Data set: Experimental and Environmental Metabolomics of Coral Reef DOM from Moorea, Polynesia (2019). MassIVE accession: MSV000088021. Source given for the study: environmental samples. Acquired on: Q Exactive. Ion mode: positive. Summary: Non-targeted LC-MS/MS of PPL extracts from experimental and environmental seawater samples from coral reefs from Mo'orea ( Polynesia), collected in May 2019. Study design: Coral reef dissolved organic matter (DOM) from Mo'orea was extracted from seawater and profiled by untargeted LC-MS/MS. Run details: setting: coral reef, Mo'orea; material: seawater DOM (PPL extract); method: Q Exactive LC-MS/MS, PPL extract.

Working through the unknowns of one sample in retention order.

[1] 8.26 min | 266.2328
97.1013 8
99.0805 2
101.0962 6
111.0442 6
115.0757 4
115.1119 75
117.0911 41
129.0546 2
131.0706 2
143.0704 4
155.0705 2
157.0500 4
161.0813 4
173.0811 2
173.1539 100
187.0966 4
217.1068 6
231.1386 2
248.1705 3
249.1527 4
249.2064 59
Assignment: Losses from the precursor: NH3 to 249.2064. [M+NH4]+ of C13H28O4; best candidate, uncertain: Tri(propylene glycol) butyl ether, CCCCOCC(C)OCC(C)OCC(C)O. Likely class: Organooxygen compounds.
Structure candidates for C13H28O4 [M+NH4]+, most likely first: Tri(propylene glycol) butyl ether, CCCCOCC(C)OCC(C)OCC(C)O, p=0.69; 3-[3-(3-butoxypropoxy)propoxy]propan-1-ol, CCCCOCCCOCCCOCCCO, p=0.08; not listed, p=0.23

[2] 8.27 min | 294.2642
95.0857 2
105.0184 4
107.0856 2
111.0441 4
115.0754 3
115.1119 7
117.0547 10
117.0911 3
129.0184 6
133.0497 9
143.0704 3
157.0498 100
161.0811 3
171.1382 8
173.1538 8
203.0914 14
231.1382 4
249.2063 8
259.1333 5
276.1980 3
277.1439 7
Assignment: Ion formula C15H36NO4+; adduct and structure open. This scan alone may not settle the call.

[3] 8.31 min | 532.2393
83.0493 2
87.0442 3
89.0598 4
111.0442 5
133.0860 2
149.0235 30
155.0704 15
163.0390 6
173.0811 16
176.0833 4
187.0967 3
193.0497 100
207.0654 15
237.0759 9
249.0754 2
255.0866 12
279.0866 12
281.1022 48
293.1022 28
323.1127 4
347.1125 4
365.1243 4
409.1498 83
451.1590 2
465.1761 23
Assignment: Tentative composition C24H38NO12+.
